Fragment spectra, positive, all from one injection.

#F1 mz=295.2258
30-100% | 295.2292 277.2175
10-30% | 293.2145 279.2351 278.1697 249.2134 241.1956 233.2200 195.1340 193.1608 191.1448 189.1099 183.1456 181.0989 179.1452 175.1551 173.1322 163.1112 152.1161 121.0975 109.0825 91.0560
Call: Composition C18H31O3+; not identified further. Some main peaks are unassigned, so the spectrum may be mixed. It comes off at 6.9 min.

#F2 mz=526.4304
30-100% | 526.4296 [C27H60NO8+ (precursor)] 509.4037 [C27H57O8+ (loss of NH3)]
10-30% | 510.4120 327.1934 177.1131 133.0898 89.0622
0-10% | 511.3901 510.3442 509.3316 335.2413 328.2183 291.2257 283.1756 [C12H27O7+] 277.1339 271.2675 245.1942 245.1384 [C12H21O5+] 227.2384 [C15H31O+] 214.1410 183.2091 [C13H27+] 99.1145
Call: Tentative composition C27H60NO8+. Likely class: Organooxygen compounds. A better scan would help confirm this. It comes off at 6.8 min.

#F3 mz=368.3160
30-100% | 368.3170 [C22H42NO3+ (precursor)] 366.1383 132.1030 [C6H14NO2+]
10-30% | 366.3395 366.3025 322.3134 [C21H40NO+ (loss of CH2O2)] 309.2845 139.1112 [C9H15O+] 114.0607 109.1028 [C8H13+] 107.0867 [C8H11+] 95.0871 [C7H11+] 86.1002
0-10% | 364.0659 350.2865 179.1481 171.1140 165.0802 133.0991 132.0655 [C5H10NO3+] 124.1253 100.0716
Call: Tentative composition C22H42NO3+. It comes off at 7.2 min.

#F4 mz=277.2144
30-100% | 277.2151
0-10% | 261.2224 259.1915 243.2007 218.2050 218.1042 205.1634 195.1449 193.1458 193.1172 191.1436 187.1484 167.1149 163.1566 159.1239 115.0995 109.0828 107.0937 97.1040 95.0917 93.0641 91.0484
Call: Composition C18H29O2+; not identified further. A better scan would help confirm this. It comes off at 7.2 min.

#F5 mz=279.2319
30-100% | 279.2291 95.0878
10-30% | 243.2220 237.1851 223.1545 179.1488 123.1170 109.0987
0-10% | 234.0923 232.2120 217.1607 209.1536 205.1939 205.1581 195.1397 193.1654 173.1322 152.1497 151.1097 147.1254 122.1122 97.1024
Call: Composition C18H31O2+; not identified further. It comes off at 7.0 min.

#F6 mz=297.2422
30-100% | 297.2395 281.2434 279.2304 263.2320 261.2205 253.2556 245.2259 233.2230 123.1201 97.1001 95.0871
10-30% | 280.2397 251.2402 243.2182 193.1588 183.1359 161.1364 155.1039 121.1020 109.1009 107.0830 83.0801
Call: Composition C18H33O3+; not identified further. Some main peaks are unassigned, so the spectrum may be mixed. It comes off at 6.7 min.

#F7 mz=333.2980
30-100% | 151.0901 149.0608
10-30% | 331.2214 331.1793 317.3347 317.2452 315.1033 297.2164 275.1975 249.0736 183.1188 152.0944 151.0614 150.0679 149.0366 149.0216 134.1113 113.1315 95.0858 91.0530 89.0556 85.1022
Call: Tentative composition C19H41O4+. A better scan would help confirm this. It comes off at 7.0 min.

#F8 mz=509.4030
30-100% | 509.4083 [C27H57O8+ (precursor)] 327.2021 [C14H31O8+] 177.1132 133.0852
10-30% | 328.2078 315.2923 [C19H39O3+] 283.1751 [C12H27O7+] 271.2615 [C17H35O2+] 221.1378 89.0541
0-10% | 507.2966 507.1950 422.3512 309.1910 [C14H29O7+] 283.1245 265.1675 [C12H25O6+] 261.2265 239.1430 227.2382 [C15H31O+] 183.2083 134.0896 111.1167 [C8H15+]
Call: Tentative composition C27H57O8+. A better scan would help confirm this. It comes off at 6.8 min.
Chance of each structure for C27H56O8 [M+H]+: CCCCCCCC(CCCCC)OCCOCCOCCOCCOCCOCCOCCO, p=4%; CCCCCCCCCCCCCOCCOCCOCCOCCOCCOCCOCCO, p=4%; CCCCCCCCC(CCCC)OCCOCCOCCOCCOCCOCCOCCO, p=4%; CC(C)CCCCCCCCCCOCCOCCOCCOCCOCCOCCOCCO, p=3%; something else, p=85%

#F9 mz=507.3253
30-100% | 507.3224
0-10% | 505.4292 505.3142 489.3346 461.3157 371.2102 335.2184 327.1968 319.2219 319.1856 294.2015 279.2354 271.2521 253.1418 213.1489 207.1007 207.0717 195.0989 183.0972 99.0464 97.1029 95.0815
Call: Fragments with one fitting formula: 97.1029 C7H13+. No formula scored well. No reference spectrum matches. It comes off at 6.5 min.

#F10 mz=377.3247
30-100% | 377.3257 [C21H45O5+ (precursor)] 195.1226 [C8H19O5+]
10-30% | 196.1197 195.0872 177.1144 133.0850 89.0589
0-10% | 306.2680 271.2536 233.0751 227.2356 [C15H31O+] 183.2179 177.0682 163.1378 157.0982 151.0992 141.1629 [C10H21+] 114.1356 113.1355 111.1173 [C8H15+] 107.0723 107.0564
Call: Ion C21H45O5+, likely [M+H]+ of C21H44O5; structure open. A better scan would help confirm this. It comes off at 6.8 min.
Chance of each structure for C21H44O5 [M+H]+: 2-[2-[2-(2-tridecoxyethoxy)ethoxy]ethoxy]ethanol, CCCCCCCCCCCCCOCCOCCOCCOCCO, p=31%; 2-[2-[2-(2-tridecan-5-yloxyethoxy)ethoxy]ethoxy]ethanol, CCCCCCCCC(CCCC)OCCOCCOCCOCCO, p=5%; 2-[2-[2-(2-tridecan-7-yloxyethoxy)ethoxy]ethoxy]ethanol, CCCCCCC(CCCCCC)OCCOCCOCCOCCO, p=5%; 2-[2-[2-(2-tridecan-6-yloxyethoxy)ethoxy]ethoxy]ethanol, CCCCCCCC(CCCCC)OCCOCCOCCOCCO, p=5%; 1-[2-[2-[2-(2-hexoxyethoxy)ethoxy]ethoxy]ethoxy]heptane, CCCCCCCOCCOCCOCCOCCOCCCCCC, p=4%; something else, p=50%

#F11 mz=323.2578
30-100% | 305.2485 [C20H33O2+ (loss of H2O)]
10-30% | 323.2579 [C20H35O3+ (precursor)] 321.2314 306.2523 207.1741 [C14H23O+]
0-10% | 306.1961 287.2284 277.2561 263.2043 259.2367 213.1693 207.0953 189.1738 185.1249 179.1493 177.1250 175.1468 [C13H19+] 163.1521 143.0908 135.1088 108.0891 107.0847 [C8H11+]
Call: Tentative composition C20H35O3+. It comes off at 6.7 min.

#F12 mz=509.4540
30-100% | 255.2323 [C16H31O2+] 237.2208 [C16H29O+] 219.2098 [C16H27+]
10-30% | 507.3228 491.3771 321.2725 256.2376 229.1439 [C12H21O4+] 153.1252
0-10% | 507.3628 491.4473 [C32H59O3+ (loss of H2O)] 489.3637 473.4232 367.2631 295.2336 238.2295 220.2175 171.1028 [C9H15O3+] 157.1172 143.0819 139.1123 [C9H15O+] 135.1204
Call: Tentative composition C32H61O4+. A better scan would help confirm this. It comes off at 7.2 min.

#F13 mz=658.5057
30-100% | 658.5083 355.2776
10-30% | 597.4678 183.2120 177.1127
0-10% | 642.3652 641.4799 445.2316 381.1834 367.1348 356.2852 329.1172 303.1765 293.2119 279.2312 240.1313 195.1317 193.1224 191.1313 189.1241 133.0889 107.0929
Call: Tentative composition C33H72NO11+. A better scan would help confirm this. It comes off at 6.8 min.

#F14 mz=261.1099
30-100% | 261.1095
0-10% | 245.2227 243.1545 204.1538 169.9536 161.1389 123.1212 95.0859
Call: Tentative composition C13H18NaO4+. Another ion of the same compound would help confirm this. It comes off at 7.2 min.

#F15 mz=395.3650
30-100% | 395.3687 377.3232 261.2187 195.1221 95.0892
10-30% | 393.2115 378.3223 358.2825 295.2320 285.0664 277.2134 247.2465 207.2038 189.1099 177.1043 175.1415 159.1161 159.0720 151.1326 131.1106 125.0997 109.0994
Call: Tentative composition C29H47+. A better scan would help confirm this. Some main peaks are unassigned, so the spectrum may be mixed. It comes off at 7.0 min.

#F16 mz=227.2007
30-100% | 227.2010 [C14H27O2+ (precursor)] 209.1904 [C14H25O+ (loss of H2O)] 191.1805 [C14H23+ (loss of 2 H2O)]
10-30% | 210.1917 153.1281 [C10H17O+ (loss of C4H10O)] 139.1143 135.1162 109.1024 [C8H13+] 97.1003 [C7H13+]
0-10% | 192.1796 185.1540 [C11H21O2+ (loss of C3H6)] 171.1322 167.1470 157.1302 143.1111 125.0953 [C8H13O+] 121.1041 115.0779 111.1209 111.0803 [C7H11O+] 97.0658 [C6H9O+] 95.0868 [C7H11+]
Call: [M+H]+ of C14H26O2; a weak lead is delta-Tetradecalactone, CCCCCCCCCC1CCCC(=O)O1 or something close to it. It comes off at 6.5 min.
Chance of each structure for C14H26O2 [M+H]+: delta-Tetradecalactone, CCCCCCCCCC1CCCC(=O)O1, p=29%; gamma-Tetradecalactone, CCCCCCCCCCC1CCC(=O)O1, p=7%; 8-heptyloxocan-2-one, CCCCCCCC1CCCCCC(=O)O1, p=4%; something else, p=60%

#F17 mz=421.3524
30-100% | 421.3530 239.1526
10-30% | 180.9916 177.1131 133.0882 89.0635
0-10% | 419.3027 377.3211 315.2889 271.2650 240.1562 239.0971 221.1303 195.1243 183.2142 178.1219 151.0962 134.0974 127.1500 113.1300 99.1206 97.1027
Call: Composition C23H49O6+; not identified further. A better scan would help confirm this. Some main peaks are unassigned, so the spectrum may be mixed. It comes off at 6.9 min.

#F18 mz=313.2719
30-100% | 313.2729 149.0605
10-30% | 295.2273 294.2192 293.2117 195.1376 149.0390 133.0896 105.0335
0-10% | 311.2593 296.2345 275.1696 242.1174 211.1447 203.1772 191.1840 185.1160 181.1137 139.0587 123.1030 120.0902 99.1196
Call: Composition C19H37O3+; not identified further. A better scan would help confirm this. It comes off at 7.1 min.

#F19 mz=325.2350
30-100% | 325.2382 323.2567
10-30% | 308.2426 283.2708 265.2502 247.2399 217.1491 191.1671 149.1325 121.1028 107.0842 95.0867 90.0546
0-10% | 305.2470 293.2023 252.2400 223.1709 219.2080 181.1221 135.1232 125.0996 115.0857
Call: Composition C17H34NaO4+; not identified further. Another ion of the same compound would help confirm this. It comes off at 6.5 min.

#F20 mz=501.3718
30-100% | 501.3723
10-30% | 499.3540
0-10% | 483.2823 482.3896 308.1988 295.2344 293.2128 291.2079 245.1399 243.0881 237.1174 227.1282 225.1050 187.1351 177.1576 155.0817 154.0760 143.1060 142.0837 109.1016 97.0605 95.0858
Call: Tentative composition C26H54NaO7+. Another ion of the same compound would help confirm this. It comes off at 7.1 min.

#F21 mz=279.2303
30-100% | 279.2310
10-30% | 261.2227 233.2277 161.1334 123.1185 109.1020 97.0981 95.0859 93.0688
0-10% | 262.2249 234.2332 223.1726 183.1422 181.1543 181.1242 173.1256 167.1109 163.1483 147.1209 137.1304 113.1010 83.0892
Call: Composition C18H31O2+; not identified further. It comes off at 6.5 min.

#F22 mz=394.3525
30-100% | 377.3233 [C21H45O5+ (loss of NH3)] 195.1245 [C8H19O5+]
10-30% | 378.3264 207.0856 196.0790 185.1343 151.0808 89.0637
0-10% | 367.2465 360.3142 [C20H42NO4+ (loss of CH6O)] 355.1791 333.2206 333.1737 295.2211 267.1519 223.1310 196.1257 177.1121 177.0761 157.0940 134.9612 81.0668
Call: Ion C21H48NO5+, likely [M+NH4]+ of C21H44O5; structure open. Likely class: Organooxygen compounds. A better scan would help confirm this. It comes off at 6.9 min.
Chance of each structure for C21H44O5 [M+NH4]+: 2-[2-[2-(2-tridecoxyethoxy)ethoxy]ethoxy]ethanol, CCCCCCCCCCCCCOCCOCCOCCOCCO, p=21%; 2-[2-[2-[2-(11-methyldodecoxy)ethoxy]ethoxy]ethoxy]ethanol, CC(C)CCCCCCCCCCOCCOCCOCCOCCO, p=9%; CCCCCCCCCC(C)CCOCCOCCOCCOCCO (in silico), p=3%; something else, p=67%

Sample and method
Source: Homo sapiens
Acquired on: maXis
Study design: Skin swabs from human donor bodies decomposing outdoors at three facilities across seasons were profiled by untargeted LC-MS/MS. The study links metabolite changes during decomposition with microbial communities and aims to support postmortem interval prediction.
Treatment: decomposition of donor body outdoors
Method: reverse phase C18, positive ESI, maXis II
Material: skin swab
Extract: 80% methanol
Clinical group: deceased
Dataset: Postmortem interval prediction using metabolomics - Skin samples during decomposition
